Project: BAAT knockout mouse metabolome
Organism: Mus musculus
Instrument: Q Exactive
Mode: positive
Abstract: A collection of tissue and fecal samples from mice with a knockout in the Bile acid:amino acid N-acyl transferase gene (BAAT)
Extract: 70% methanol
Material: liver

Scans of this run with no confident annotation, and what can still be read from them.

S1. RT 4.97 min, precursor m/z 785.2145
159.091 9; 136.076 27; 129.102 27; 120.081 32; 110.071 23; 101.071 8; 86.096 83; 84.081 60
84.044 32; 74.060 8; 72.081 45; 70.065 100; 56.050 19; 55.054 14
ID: Fragments with one fitting formula: 159.091 C10H11N2+, 110.071 C5H8N3+, 101.071 C4H9N2O+, 86.096 C5H12N+, 84.081 C5H10N+, 84.044 C4H6NO+, 74.060 C3H8NO+, 72.081 C4H10N+, 70.065 C4H8N+, 56.050 C3H6N+, 55.054 C4H7+. Commonly read as 110.071 (histidine immonium), 86.096 (leucine or isoleucine immonium), 84.081 (lysine or pipecolate immonium), though other structures fit. Formula: undetermined. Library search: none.

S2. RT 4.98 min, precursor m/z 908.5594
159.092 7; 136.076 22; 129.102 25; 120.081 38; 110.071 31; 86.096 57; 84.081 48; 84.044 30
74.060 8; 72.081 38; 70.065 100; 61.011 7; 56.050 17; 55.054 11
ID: Fragments with one fitting formula: 159.092 C10H11N2+, 110.071 C5H8N3+, 86.096 C5H12N+, 84.081 C5H10N+, 84.044 C4H6NO+, 74.060 C3H8NO+, 72.081 C4H10N+, 70.065 C4H8N+, 56.050 C3H6N+, 55.054 C4H7+. Commonly read as 110.071 (histidine immonium), 86.096 (leucine or isoleucine immonium), 84.081 (lysine or pipecolate immonium), though other structures fit. Formula: undetermined. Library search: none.

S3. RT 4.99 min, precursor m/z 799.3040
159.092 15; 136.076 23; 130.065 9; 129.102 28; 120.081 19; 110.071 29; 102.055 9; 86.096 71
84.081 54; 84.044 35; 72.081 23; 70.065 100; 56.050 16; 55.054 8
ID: Fragments with one fitting formula: 159.092 C10H11N2+, 130.065 C9H8N+, 110.071 C5H8N3+, 102.055 C4H8NO2+, 86.096 C5H12N+, 84.081 C5H10N+, 84.044 C4H6NO+, 72.081 C4H10N+, 70.065 C4H8N+, 56.050 C3H6N+, 55.054 C4H7+. Commonly read as 110.071 (histidine immonium), 86.096 (leucine or isoleucine immonium), 84.081 (lysine or pipecolate immonium), though other structures fit. Formula: undetermined. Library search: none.

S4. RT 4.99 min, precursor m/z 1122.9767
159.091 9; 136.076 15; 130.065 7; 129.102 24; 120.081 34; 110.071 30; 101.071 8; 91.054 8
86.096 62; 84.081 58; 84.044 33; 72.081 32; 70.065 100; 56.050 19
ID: Fragments with one fitting formula: 159.091 C10H11N2+, 130.065 C9H8N+, 110.071 C5H8N3+, 101.071 C4H9N2O+, 91.054 C7H7+, 86.096 C5H12N+, 84.081 C5H10N+, 84.044 C4H6NO+, 72.081 C4H10N+, 70.065 C4H8N+, 56.050 C3H6N+. Commonly read as 110.071 (histidine immonium), 86.096 (leucine or isoleucine immonium), 84.081 (lysine or pipecolate immonium), though other structures fit. Formula: undetermined. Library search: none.

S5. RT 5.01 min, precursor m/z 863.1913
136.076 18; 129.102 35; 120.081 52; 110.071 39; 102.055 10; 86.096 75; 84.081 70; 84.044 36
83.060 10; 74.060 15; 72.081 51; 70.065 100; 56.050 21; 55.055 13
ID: Fragments with one fitting formula: 110.071 C5H8N3+, 102.055 C4H8NO2+, 86.096 C5H12N+, 84.081 C5H10N+, 84.044 C4H6NO+, 83.060 C4H7N2+, 74.060 C3H8NO+, 72.081 C4H10N+, 70.065 C4H8N+, 56.050 C3H6N+, 55.055 C4H7+. Commonly read as 110.071 (histidine immonium), 86.096 (leucine or isoleucine immonium), 84.081 (lysine or pipecolate immonium), though other structures fit. Formula: undetermined. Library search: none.

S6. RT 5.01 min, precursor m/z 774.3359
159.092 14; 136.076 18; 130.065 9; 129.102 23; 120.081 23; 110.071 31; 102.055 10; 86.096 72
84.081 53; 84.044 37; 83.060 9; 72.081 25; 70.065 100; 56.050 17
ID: Fragments with one fitting formula: 159.092 C10H11N2+, 130.065 C9H8N+, 110.071 C5H8N3+, 102.055 C4H8NO2+, 86.096 C5H12N+, 84.081 C5H10N+, 84.044 C4H6NO+, 83.060 C4H7N2+, 72.081 C4H10N+, 70.065 C4H8N+, 56.050 C3H6N+. Commonly read as 110.071 (histidine immonium), 86.096 (leucine or isoleucine immonium), 84.081 (lysine or pipecolate immonium), though other structures fit. Formula: undetermined. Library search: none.

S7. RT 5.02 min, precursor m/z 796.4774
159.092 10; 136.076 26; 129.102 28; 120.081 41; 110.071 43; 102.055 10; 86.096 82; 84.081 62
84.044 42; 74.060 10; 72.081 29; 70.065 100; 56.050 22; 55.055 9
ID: Fragments with one fitting formula: 159.092 C10H11N2+, 110.071 C5H8N3+, 102.055 C4H8NO2+, 86.096 C5H12N+, 84.081 C5H10N+, 84.044 C4H6NO+, 74.060 C3H8NO+, 72.081 C4H10N+, 70.065 C4H8N+, 56.050 C3H6N+, 55.055 C4H7+. Commonly read as 110.071 (histidine immonium), 86.096 (leucine or isoleucine immonium), 84.081 (lysine or pipecolate immonium), though other structures fit. Formula: undetermined. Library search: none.

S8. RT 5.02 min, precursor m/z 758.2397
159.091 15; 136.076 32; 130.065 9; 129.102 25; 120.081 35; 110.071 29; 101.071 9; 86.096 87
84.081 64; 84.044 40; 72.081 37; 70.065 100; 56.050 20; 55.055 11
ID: Fragments with one fitting formula: 159.091 C10H11N2+, 130.065 C9H8N+, 110.071 C5H8N3+, 101.071 C4H9N2O+, 86.096 C5H12N+, 84.081 C5H10N+, 84.044 C4H6NO+, 72.081 C4H10N+, 70.065 C4H8N+, 56.050 C3H6N+, 55.055 C4H7+. Commonly read as 159.091 (tryptophan immonium), 110.071 (histidine immonium), 84.081 (lysine or pipecolate immonium), though other structures fit. Formula candidates: C35H40N3O16+ (score 0.30, explains 97%). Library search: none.

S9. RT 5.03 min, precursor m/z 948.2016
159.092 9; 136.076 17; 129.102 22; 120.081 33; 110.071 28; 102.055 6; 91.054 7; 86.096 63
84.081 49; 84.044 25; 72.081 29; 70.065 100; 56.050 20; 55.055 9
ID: Fragments with one fitting formula: 159.092 C10H11N2+, 110.071 C5H8N3+, 102.055 C4H8NO2+, 91.054 C7H7+, 86.096 C5H12N+, 84.081 C5H10N+, 84.044 C4H6NO+, 72.081 C4H10N+, 70.065 C4H8N+, 56.050 C3H6N+, 55.055 C4H7+. Commonly read as 110.071 (histidine immonium), 86.096 (leucine or isoleucine immonium), 84.081 (lysine or pipecolate immonium), though other structures fit. Formula: undetermined. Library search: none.

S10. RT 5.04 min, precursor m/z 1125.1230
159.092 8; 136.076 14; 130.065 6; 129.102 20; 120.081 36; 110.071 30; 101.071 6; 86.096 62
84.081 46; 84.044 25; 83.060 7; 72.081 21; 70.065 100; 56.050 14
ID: Fragments with one fitting formula: 159.092 C10H11N2+, 130.065 C9H8N+, 110.071 C5H8N3+, 101.071 C4H9N2O+, 86.096 C5H12N+, 84.081 C5H10N+, 84.044 C4H6NO+, 83.060 C4H7N2+, 72.081 C4H10N+, 70.065 C4H8N+, 56.050 C3H6N+. Commonly read as 110.071 (histidine immonium), 86.096 (leucine or isoleucine immonium), 84.081 (lysine or pipecolate immonium), though other structures fit. Formula: undetermined. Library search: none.

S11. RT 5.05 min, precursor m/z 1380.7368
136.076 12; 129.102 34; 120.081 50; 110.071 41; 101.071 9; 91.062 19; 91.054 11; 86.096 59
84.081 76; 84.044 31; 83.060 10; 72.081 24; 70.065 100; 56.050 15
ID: Fragments with one fitting formula: 110.071 C5H8N3+, 101.071 C4H9N2O+, 91.054 C7H7+, 86.096 C5H12N+, 84.081 C5H10N+, 84.044 C4H6NO+, 83.060 C4H7N2+, 72.081 C4H10N+, 70.065 C4H8N+, 56.050 C3H6N+. Commonly read as 110.071 (histidine immonium), 86.096 (leucine or isoleucine immonium), 84.081 (lysine or pipecolate immonium), though other structures fit. Formula: undetermined. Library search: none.

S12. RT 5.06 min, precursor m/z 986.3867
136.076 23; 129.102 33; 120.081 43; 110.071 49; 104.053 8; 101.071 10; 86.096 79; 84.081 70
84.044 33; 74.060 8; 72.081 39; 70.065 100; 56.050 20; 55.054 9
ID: Fragments with one fitting formula: 110.071 C5H8N3+, 101.071 C4H9N2O+, 86.096 C5H12N+, 84.081 C5H10N+, 84.044 C4H6NO+, 74.060 C3H8NO+, 72.081 C4H10N+, 70.065 C4H8N+, 56.050 C3H6N+, 55.054 C4H7+. Commonly read as 110.071 (histidine immonium), 86.096 (leucine or isoleucine immonium), 84.081 (lysine or pipecolate immonium), though other structures fit. Formula: undetermined. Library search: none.

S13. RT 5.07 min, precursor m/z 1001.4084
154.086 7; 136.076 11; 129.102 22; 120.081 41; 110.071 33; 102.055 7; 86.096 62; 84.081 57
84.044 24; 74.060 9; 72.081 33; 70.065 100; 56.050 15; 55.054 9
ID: Fragments with one fitting formula: 154.086 C8H12NO2+, 110.071 C5H8N3+, 102.055 C4H8NO2+, 86.096 C5H12N+, 84.081 C5H10N+, 84.044 C4H6NO+, 74.060 C3H8NO+, 72.081 C4H10N+, 70.065 C4H8N+, 56.050 C3H6N+, 55.054 C4H7+. Commonly read as 110.071 (histidine immonium), 86.096 (leucine or isoleucine immonium), 84.081 (lysine or pipecolate immonium), though other structures fit. Formula: undetermined. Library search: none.

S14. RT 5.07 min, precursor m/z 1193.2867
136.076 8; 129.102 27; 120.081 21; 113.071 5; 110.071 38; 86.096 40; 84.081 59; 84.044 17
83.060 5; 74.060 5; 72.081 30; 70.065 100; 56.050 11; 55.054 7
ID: Fragments with one fitting formula: 113.071 C5H9N2O+, 110.071 C5H8N3+, 86.096 C5H12N+, 84.081 C5H10N+, 84.044 C4H6NO+, 72.081 C4H10N+, 70.065 C4H8N+, 56.050 C3H6N+, 55.054 C4H7+. Commonly read as 110.071 (histidine immonium), 86.096 (leucine or isoleucine immonium), 84.081 (lysine or pipecolate immonium), though other structures fit. Formula: undetermined. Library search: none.

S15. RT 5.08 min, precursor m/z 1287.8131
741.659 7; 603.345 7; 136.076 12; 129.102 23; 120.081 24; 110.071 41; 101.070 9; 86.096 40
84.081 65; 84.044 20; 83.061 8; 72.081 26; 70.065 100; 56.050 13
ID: Fragments with one fitting formula: 110.071 C5H8N3+, 101.070 C4H9N2O+, 86.096 C5H12N+, 84.081 C5H10N+, 84.044 C4H6NO+, 83.061 C4H7N2+, 72.081 C4H10N+, 70.065 C4H8N+, 56.050 C3H6N+. Commonly read as 110.071 (histidine immonium), 86.096 (leucine or isoleucine immonium), 84.081 (lysine or pipecolate immonium), though other structures fit. Formula: undetermined. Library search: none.

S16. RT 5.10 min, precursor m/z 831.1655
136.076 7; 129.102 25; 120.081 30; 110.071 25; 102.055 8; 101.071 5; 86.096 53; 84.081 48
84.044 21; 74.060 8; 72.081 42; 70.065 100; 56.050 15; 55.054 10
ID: Fragments with one fitting formula: 110.071 C5H8N3+, 102.055 C4H8NO2+, 101.071 C4H9N2O+, 86.096 C5H12N+, 84.081 C5H10N+, 84.044 C4H6NO+, 74.060 C3H8NO+, 72.081 C4H10N+, 70.065 C4H8N+, 56.050 C3H6N+, 55.054 C4H7+. Commonly read as 110.071 (histidine immonium), 86.096 (leucine or isoleucine immonium), 84.081 (lysine or pipecolate immonium), though other structures fit. Formula: undetermined. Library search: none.

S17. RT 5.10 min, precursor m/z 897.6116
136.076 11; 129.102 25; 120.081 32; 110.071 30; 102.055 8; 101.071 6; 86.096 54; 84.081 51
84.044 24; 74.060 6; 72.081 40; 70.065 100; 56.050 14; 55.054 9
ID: Fragments with one fitting formula: 110.071 C5H8N3+, 102.055 C4H8NO2+, 101.071 C4H9N2O+, 86.096 C5H12N+, 84.081 C5H10N+, 84.044 C4H6NO+, 74.060 C3H8NO+, 72.081 C4H10N+, 70.065 C4H8N+, 56.050 C3H6N+, 55.054 C4H7+. Commonly read as 110.071 (histidine immonium), 86.096 (leucine or isoleucine immonium), 84.081 (lysine or pipecolate immonium), though other structures fit. Formula: undetermined. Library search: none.

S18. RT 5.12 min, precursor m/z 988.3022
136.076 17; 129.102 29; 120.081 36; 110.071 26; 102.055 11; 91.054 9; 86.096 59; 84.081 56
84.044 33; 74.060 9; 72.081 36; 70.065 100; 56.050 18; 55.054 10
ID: Fragments with one fitting formula: 110.071 C5H8N3+, 102.055 C4H8NO2+, 91.054 C7H7+, 86.096 C5H12N+, 84.081 C5H10N+, 84.044 C4H6NO+, 74.060 C3H8NO+, 72.081 C4H10N+, 70.065 C4H8N+, 56.050 C3H6N+, 55.054 C4H7+. Commonly read as 110.071 (histidine immonium), 86.096 (leucine or isoleucine immonium), 84.081 (lysine or pipecolate immonium), though other structures fit. Formula: undetermined. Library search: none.

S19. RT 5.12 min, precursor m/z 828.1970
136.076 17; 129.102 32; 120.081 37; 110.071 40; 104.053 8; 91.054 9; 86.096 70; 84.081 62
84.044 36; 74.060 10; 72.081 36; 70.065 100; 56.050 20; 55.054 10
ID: Fragments with one fitting formula: 110.071 C5H8N3+, 91.054 C7H7+, 86.096 C5H12N+, 84.081 C5H10N+, 84.044 C4H6NO+, 74.060 C3H8NO+, 72.081 C4H10N+, 70.065 C4H8N+, 56.050 C3H6N+, 55.054 C4H7+. Commonly read as 110.071 (histidine immonium), 86.096 (leucine or isoleucine immonium), 84.081 (lysine or pipecolate immonium), though other structures fit. Formula: undetermined. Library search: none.

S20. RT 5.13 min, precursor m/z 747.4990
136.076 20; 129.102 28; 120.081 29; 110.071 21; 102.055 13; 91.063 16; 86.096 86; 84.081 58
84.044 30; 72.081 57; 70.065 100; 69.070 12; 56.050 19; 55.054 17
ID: Fragments with one fitting formula: 110.071 C5H8N3+, 102.055 C4H8NO2+, 86.096 C5H12N+, 84.081 C5H10N+, 84.044 C4H6NO+, 72.081 C4H10N+, 70.065 C4H8N+, 69.070 C5H9+, 56.050 C3H6N+, 55.054 C4H7+. Commonly read as 110.071 (histidine immonium), 86.096 (leucine or isoleucine immonium), 84.081 (lysine or pipecolate immonium), though other structures fit. Formula: undetermined. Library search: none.

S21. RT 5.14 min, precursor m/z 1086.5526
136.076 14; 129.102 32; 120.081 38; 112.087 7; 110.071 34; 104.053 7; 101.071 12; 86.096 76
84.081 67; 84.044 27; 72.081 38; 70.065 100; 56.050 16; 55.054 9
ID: Fragments with one fitting formula: 112.087 C5H10N3+, 110.071 C5H8N3+, 101.071 C4H9N2O+, 86.096 C5H12N+, 84.081 C5H10N+, 84.044 C4H6NO+, 72.081 C4H10N+, 70.065 C4H8N+, 56.050 C3H6N+, 55.054 C4H7+. Commonly read as 110.071 (histidine immonium), 86.096 (leucine or isoleucine immonium), 84.081 (lysine or pipecolate immonium), though other structures fit. Formula: undetermined. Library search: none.

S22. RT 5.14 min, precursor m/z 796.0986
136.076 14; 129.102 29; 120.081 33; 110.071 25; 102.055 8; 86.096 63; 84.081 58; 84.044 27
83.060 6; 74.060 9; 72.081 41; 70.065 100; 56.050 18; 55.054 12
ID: Fragments with one fitting formula: 110.071 C5H8N3+, 102.055 C4H8NO2+, 86.096 C5H12N+, 84.081 C5H10N+, 84.044 C4H6NO+, 83.060 C4H7N2+, 74.060 C3H8NO+, 72.081 C4H10N+, 70.065 C4H8N+, 56.050 C3H6N+, 55.054 C4H7+. Commonly read as 110.071 (histidine immonium), 86.096 (leucine or isoleucine immonium), 84.081 (lysine or pipecolate immonium), though other structures fit. Formula: undetermined. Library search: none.

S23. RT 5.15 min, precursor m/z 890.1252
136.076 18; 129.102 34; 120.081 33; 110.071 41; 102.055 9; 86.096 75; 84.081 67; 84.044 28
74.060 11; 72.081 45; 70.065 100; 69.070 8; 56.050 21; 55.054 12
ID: Fragments with one fitting formula: 110.071 C5H8N3+, 102.055 C4H8NO2+, 86.096 C5H12N+, 84.081 C5H10N+, 84.044 C4H6NO+, 74.060 C3H8NO+, 72.081 C4H10N+, 70.065 C4H8N+, 69.070 C5H9+, 56.050 C3H6N+, 55.054 C4H7+. Commonly read as 110.071 (histidine immonium), 86.096 (leucine or isoleucine immonium), 84.081 (lysine or pipecolate immonium), though other structures fit. Formula: undetermined. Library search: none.

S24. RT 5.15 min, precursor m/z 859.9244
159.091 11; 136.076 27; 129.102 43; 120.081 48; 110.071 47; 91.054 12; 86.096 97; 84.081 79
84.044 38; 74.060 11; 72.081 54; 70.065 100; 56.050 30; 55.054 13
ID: Fragments with one fitting formula: 159.091 C10H11N2+, 110.071 C5H8N3+, 91.054 C7H7+, 86.096 C5H12N+, 84.081 C5H10N+, 84.044 C4H6NO+, 74.060 C3H8NO+, 72.081 C4H10N+, 70.065 C4H8N+, 56.050 C3H6N+, 55.054 C4H7+. Commonly read as 110.071 (histidine immonium), 86.096 (leucine or isoleucine immonium), 84.081 (lysine or pipecolate immonium), though other structures fit. Formula: undetermined. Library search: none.

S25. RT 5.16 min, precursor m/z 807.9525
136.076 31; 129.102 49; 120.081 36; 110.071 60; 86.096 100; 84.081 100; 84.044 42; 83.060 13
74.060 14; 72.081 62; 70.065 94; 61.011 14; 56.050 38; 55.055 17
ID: Fragments with one fitting formula: 110.071 C5H8N3+, 86.096 C5H12N+, 84.081 C5H10N+, 84.044 C4H6NO+, 83.060 C4H7N2+, 74.060 C3H8NO+, 72.081 C4H10N+, 70.065 C4H8N+, 56.050 C3H6N+, 55.055 C4H7+. Commonly read as 110.071 (histidine immonium), 86.096 (leucine or isoleucine immonium), 84.081 (lysine or pipecolate immonium), though other structures fit. Formula: undetermined. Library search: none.

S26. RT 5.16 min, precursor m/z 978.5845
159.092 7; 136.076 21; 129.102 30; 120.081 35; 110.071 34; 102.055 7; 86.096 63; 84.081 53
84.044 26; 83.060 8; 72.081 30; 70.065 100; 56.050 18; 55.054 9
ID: Fragments with one fitting formula: 159.092 C10H11N2+, 110.071 C5H8N3+, 102.055 C4H8NO2+, 86.096 C5H12N+, 84.081 C5H10N+, 84.044 C4H6NO+, 83.060 C4H7N2+, 72.081 C4H10N+, 70.065 C4H8N+, 56.050 C3H6N+, 55.054 C4H7+. Commonly read as 110.071 (histidine immonium), 86.096 (leucine or isoleucine immonium), 84.081 (lysine or pipecolate immonium), though other structures fit. Formula: undetermined. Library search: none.

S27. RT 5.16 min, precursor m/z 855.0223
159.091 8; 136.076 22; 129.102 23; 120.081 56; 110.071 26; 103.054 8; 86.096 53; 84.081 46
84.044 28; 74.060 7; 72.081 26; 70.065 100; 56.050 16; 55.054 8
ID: Fragments with one fitting formula: 159.091 C10H11N2+, 110.071 C5H8N3+, 103.054 C8H7+, 86.096 C5H12N+, 84.081 C5H10N+, 84.044 C4H6NO+, 74.060 C3H8NO+, 72.081 C4H10N+, 70.065 C4H8N+, 56.050 C3H6N+, 55.054 C4H7+. Commonly read as 110.071 (histidine immonium), 86.096 (leucine or isoleucine immonium), 84.081 (lysine or pipecolate immonium), though other structures fit. Formula: undetermined. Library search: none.

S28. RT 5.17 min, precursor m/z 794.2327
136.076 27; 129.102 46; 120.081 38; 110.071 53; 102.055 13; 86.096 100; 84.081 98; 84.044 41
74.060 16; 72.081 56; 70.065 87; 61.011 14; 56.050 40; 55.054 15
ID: Fragments with one fitting formula: 110.071 C5H8N3+, 102.055 C4H8NO2+, 86.096 C5H12N+, 84.081 C5H10N+, 84.044 C4H6NO+, 74.060 C3H8NO+, 72.081 C4H10N+, 70.065 C4H8N+, 56.050 C3H6N+, 55.054 C4H7+. Commonly read as 110.071 (histidine immonium), 86.096 (leucine or isoleucine immonium), 84.081 (lysine or pipecolate immonium), though other structures fit. Formula: undetermined. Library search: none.

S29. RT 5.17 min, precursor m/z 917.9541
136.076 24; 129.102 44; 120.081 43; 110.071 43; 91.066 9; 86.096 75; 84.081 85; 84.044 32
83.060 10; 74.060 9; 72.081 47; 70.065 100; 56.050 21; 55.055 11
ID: Fragments with one fitting formula: 110.071 C5H8N3+, 86.096 C5H12N+, 84.081 C5H10N+, 84.044 C4H6NO+, 83.060 C4H7N2+, 74.060 C3H8NO+, 72.081 C4H10N+, 70.065 C4H8N+, 56.050 C3H6N+, 55.055 C4H7+. Commonly read as 110.071 (histidine immonium), 86.096 (leucine or isoleucine immonium), 84.081 (lysine or pipecolate immonium), though other structures fit. Formula: undetermined. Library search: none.
